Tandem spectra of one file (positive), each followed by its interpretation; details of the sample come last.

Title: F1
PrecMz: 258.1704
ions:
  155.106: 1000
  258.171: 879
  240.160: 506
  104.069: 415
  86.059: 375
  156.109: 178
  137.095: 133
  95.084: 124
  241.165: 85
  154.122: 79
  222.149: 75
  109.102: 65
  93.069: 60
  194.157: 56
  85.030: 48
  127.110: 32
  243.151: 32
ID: Precursor loses H2O to 240.160. Low-mass fragments fit 155.106 C9H15O2+, 154.122 C9H16NO+, 93.069 C7H9+, 86.059 C4H8NO+. Formula: undetermined. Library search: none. Elutes at 197 s.

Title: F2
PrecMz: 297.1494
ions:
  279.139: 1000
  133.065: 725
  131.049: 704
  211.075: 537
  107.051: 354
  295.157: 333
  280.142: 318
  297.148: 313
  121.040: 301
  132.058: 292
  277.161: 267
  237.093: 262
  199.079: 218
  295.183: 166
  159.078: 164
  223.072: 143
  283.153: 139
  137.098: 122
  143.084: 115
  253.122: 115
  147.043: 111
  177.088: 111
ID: Tentative composition C19H21O3+. This scan alone may not settle the call. Elutes at 189 s.

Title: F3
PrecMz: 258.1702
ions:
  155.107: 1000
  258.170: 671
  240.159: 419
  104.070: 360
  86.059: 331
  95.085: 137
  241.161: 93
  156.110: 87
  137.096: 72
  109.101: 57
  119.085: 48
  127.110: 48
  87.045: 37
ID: Ion C13H24NO4+, likely [M+H]+ of C13H23NO4; structure open. Elutes at 198 s.
Assigned peaks: 86.059: C4H8NO+; 95.085: C7H11+; 104.070: C4H10NO2+; 109.101: C8H13+; 119.085: C9H11+; 137.096: C9H13O+; 155.107: C9H15O2+; 240.159: C13H22NO3+ loss of H2O; 258.170: C13H24NO4+ precursor

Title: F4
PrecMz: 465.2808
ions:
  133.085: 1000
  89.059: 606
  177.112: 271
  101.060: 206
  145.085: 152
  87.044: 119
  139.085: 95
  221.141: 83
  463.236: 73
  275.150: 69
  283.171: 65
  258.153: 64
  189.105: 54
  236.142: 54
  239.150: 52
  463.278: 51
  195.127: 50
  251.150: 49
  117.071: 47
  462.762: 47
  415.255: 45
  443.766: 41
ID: Low-mass fragments fit 101.060 C5H9O2+, 87.044 C4H7O2+. Formula: undetermined. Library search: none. Elutes at 186 s.

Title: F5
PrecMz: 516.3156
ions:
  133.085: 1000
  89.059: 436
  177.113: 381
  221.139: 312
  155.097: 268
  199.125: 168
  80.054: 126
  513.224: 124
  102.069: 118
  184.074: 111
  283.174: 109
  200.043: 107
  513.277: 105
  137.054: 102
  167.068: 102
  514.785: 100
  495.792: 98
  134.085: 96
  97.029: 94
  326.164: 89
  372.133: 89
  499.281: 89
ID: Tentative composition C26H46NO9+. Elutes at 200 s.

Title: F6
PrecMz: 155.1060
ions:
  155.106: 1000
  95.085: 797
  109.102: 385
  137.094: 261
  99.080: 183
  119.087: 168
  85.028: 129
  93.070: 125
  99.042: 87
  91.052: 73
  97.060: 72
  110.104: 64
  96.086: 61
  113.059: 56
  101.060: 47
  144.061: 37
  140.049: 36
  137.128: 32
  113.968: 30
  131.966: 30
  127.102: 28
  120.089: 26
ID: Ion C9H15O2+, likely [M+H]+ of C9H14O2; structure open. Class: Lactones. This scan alone may not settle the call. Elutes at 201 s.
Assigned peaks: 85.028: C4H5O2+ loss of C5H10; 93.070: C7H9+ loss of C2H6O2; 95.085: C7H11+ loss of C2H4O2; 99.080: C6H11O+ loss of C3H4O; 101.060: C5H9O2+ loss of C4H6; 109.102: C8H13+ loss of CH2O2; 113.059: C6H9O2+ loss of C3H6; 155.106: C9H15O2+ precursor
Chance of each structure for C9H14O2 [M+H]+: 5-pent-1-enyloxolan-2-one, CCCC=CC1CCC(=O)O1 (0.14); 5-(3-methylbut-1-enyl)oxolan-2-one, CC(C)C=CC1CCC(=O)O1 (0.03); not listed (0.83)

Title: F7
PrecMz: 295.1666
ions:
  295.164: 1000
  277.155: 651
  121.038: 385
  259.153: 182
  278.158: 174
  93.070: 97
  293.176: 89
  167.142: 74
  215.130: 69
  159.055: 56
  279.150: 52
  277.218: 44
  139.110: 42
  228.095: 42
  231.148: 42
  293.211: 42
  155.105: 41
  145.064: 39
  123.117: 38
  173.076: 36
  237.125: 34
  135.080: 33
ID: Ion C15H23N2O4+, likely [M+H]+ of C15H22N2O4; structure open. This scan alone may not settle the call. Elutes at 194 s.
Assigned peaks: 93.070: C7H9+; 123.117: C9H15+; 135.080: C9H11O+; 139.110: C9H15O+; 145.064: C10H9O+; 159.055: C9H7N2O+; 167.142: C11H19O+; 215.130: C14H17NO+•; 231.148: C14H19N2O+ loss of CH2O2 + H2O; 277.155: C15H21N2O3+ loss of H2O; 295.164: C15H23N2O4+ precursor

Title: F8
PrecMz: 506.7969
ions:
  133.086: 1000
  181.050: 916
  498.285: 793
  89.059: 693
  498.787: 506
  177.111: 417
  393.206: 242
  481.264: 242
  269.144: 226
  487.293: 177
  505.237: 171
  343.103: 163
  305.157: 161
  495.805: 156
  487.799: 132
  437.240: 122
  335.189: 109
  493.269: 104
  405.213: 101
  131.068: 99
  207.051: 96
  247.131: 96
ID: Low-mass fragments fit 133.086 C6H13O3+, 89.059 C4H9O2+. Commonly read as 133.086 (polyethylene glycol unit), 89.059 (polyethylene glycol unit), though other structures fit. Formula: undetermined. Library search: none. Elutes at 188 s.

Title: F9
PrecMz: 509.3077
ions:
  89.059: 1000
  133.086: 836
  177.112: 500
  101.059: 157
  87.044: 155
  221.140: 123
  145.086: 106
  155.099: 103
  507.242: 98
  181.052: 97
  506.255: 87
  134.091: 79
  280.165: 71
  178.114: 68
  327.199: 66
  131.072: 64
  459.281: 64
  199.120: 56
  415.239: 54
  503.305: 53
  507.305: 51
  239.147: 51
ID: Low-mass fragments fit 145.086 C7H13O3+, 133.086 C6H13O3+, 89.059 C4H9O2+, 87.044 C4H7O2+. Commonly read as 133.086 (polyethylene glycol unit), 89.059 (polyethylene glycol unit), though other structures fit. Formula: undetermined. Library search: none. Elutes at 191 s.

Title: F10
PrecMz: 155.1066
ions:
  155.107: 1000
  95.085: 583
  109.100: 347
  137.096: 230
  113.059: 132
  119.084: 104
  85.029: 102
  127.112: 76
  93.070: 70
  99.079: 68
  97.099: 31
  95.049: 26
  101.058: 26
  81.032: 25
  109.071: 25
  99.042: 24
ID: Ion C9H15O2+, likely [M+H]+ of C9H14O2; structure open. Elutes at 201 s.
Assigned peaks: 85.029: C4H5O2+ loss of C5H10; 93.070: C7H9+ loss of C2H6O2; 95.049: C6H7O+ loss of C3H8O; 95.085: C7H11+ loss of C2H4O2; 113.059: C6H9O2+ loss of C3H6; 119.084: C9H11+ loss of 2 H2O; 127.112: C8H15O+ loss of CO; 137.096: C9H13O+ loss of H2O; 155.107: C9H15O2+ precursor
Chance of each structure for C9H14O2 [M+H]+: 5-pent-1-enyloxolan-2-one, CCCC=CC1CCC(=O)O1 (0.14); 5-(3-methylbut-1-enyl)oxolan-2-one, CC(C)C=CC1CCC(=O)O1 (0.04); not listed (0.82)

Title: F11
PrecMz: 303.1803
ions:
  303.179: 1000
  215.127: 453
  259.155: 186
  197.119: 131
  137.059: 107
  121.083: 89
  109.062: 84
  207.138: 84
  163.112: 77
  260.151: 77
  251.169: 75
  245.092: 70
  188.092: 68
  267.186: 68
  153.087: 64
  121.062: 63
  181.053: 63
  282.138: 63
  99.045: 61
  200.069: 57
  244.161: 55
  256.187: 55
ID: Tentatively Tributyrin (C4:0), CCCC(=O)OCC(COC(=O)CCC)OC(=O)CCC (C15H26O6, [M+H]+). Elutes at 199 s.

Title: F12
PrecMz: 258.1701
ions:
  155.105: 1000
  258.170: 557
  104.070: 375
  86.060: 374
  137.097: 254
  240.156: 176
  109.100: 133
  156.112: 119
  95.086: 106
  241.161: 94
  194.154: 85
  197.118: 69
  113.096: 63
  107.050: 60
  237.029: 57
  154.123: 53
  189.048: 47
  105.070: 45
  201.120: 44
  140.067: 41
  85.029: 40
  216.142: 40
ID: Composition C13H24NO4+; not identified further. This scan alone may not settle the call. Elutes at 199 s.
Assigned peaks: 86.060: C4H8NO+; 95.086: C7H11+; 104.070: C4H10NO2+; 105.070: C8H9+; 113.096: C7H13O+; 155.105: C9H15O2+; 194.154: C12H20NO+ loss of CH2O2 + H2O; 258.170: C13H24NO4+ precursor

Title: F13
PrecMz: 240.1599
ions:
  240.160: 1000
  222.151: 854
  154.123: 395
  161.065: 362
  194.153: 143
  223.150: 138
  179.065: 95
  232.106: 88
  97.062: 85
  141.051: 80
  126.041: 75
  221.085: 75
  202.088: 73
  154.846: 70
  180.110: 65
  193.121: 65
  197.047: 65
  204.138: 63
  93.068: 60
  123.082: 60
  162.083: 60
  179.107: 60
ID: Tentative composition C13H22NO3+. Elutes at 196 s.

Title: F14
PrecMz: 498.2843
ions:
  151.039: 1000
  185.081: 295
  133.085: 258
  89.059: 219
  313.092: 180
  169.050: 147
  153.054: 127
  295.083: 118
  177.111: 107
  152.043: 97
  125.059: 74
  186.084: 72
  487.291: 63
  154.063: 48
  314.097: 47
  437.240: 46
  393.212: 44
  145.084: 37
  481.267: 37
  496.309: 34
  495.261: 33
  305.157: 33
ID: Tentative composition C29H40NO6+. This scan alone may not settle the call. Elutes at 188 s.
Assigned peaks: 125.059: C7H9O2+; 151.039: C8H7O3+; 153.054: C8H9O3+; 169.050: C8H9O4+; 185.081: C9H13O4+; 295.083: C17H13NO4+•; 313.092: C17H15NO5+•

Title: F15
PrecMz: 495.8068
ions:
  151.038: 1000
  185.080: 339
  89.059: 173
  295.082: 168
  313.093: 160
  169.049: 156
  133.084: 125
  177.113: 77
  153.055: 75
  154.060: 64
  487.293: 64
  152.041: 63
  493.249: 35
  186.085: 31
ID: Low-mass fragments fit 154.060 C6H8N3O2+, 153.055 C8H9O3+, 89.059 C4H9O2+. Commonly read as 89.059 (polyethylene glycol unit), though other structures fit. Formula: undetermined. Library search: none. Elutes at 189 s.

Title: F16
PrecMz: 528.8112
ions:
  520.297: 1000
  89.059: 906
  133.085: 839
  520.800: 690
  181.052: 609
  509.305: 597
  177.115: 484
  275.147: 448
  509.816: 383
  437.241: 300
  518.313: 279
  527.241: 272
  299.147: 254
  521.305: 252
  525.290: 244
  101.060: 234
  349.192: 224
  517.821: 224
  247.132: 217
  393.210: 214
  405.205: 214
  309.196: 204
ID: Low-mass fragments fit 101.060 C5H9O2+, 89.059 C4H9O2+. Commonly read as 89.059 (polyethylene glycol unit), though other structures fit. Formula: undetermined. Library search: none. Elutes at 191 s.

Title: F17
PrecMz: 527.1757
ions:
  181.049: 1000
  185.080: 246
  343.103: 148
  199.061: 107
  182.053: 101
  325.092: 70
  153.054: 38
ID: [M+H]+ of C24H30O13; a weak lead is COc1cc(C(=O)OCC2OC(Oc3cc(OC)c(OC)c(OC)c3)C(O)C(O)C2O)cc(OC)c1O or something close to it. Class: Tannins. Elutes at 186 s.
Assigned peaks: 181.049: C9H9O4+; 185.080: C9H13O4+; 199.061: C9H11O5+; 325.092: C15H17O8+; 343.103: C15H19O9+
Chance of each structure for C24H30O13 [M+H]+: COc1cc(C(=O)OCC2OC(Oc3cc(OC)c(OC)c(OC)c3)C(O)C(O)C2O)cc(OC)c1O (0.12); COc1cc(OC)c(OC2OC(COC(=O)c3cc(OC)c(O)c(OC)c3)C(O)C(O)C2O)c(OC)c1 (in silico) (0.04); not listed (0.84)

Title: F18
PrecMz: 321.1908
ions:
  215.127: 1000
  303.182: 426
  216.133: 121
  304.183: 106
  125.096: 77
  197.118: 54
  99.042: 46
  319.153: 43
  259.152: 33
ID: Tentative composition C15H29O7+. This ion alone may not settle the call. Elutes at 200 s.
Assigned peaks: 125.096: C8H13O+; 215.127: C11H19O4+

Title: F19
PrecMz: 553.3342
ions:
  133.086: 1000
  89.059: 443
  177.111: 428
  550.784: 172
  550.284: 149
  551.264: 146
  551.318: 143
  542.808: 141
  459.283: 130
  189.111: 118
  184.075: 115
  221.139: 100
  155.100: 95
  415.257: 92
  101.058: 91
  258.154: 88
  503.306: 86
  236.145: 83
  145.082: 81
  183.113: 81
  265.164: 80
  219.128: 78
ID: Low-mass fragments fit 133.086 C6H13O3+, 89.059 C4H9O2+. Commonly read as 133.086 (polyethylene glycol unit), 89.059 (polyethylene glycol unit), though other structures fit. Formula: undetermined. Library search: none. Elutes at 195 s.

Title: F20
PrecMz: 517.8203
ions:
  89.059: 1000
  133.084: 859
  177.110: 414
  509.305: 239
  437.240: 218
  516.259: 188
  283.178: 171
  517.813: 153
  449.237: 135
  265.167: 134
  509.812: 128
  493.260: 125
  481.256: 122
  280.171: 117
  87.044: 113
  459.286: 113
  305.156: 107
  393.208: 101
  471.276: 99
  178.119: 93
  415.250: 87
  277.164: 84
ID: Low-mass fragments fit 89.059 C4H9O2+, 87.044 C4H7O2+. Commonly read as 89.059 (polyethylene glycol unit), though other structures fit. Formula: undetermined. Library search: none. Elutes at 190 s.

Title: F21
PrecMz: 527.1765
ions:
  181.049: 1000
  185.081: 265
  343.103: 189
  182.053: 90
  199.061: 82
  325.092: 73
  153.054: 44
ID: [M+H]+ of C24H30O13; a weak lead is COc1cc(C(=O)OCC2OC(Oc3cc(OC)c(OC)c(OC)c3)C(O)C(O)C2O)cc(OC)c1O or something close to it. Class: Tannins. Elutes at 186 s.
Assigned peaks: 153.054: C8H9O3+; 181.049: C9H9O4+; 185.081: C9H13O4+; 325.092: C15H17O8+; 343.103: C15H19O9+
Chance of each structure for C24H30O13 [M+H]+: COc1cc(C(=O)OCC2OC(Oc3cc(OC)c(OC)c(OC)c3)C(O)C(O)C2O)cc(OC)c1O (0.12); COc1cc(OC)c(OC2OC(COC(=O)c3cc(OC)c(O)c(OC)c3)C(O)C(O)C2O)c(OC)c1 (in silico) (0.04); not listed (0.84)

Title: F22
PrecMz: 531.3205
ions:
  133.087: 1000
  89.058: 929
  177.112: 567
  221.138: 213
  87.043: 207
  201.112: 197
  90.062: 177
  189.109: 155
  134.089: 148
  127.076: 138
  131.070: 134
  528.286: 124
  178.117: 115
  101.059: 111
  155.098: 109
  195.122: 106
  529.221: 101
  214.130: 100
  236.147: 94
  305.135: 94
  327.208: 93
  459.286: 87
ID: Low-mass fragments fit 131.070 C6H11O3+, 87.043 C4H7O2+. Formula: undetermined. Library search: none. Elutes at 193 s.
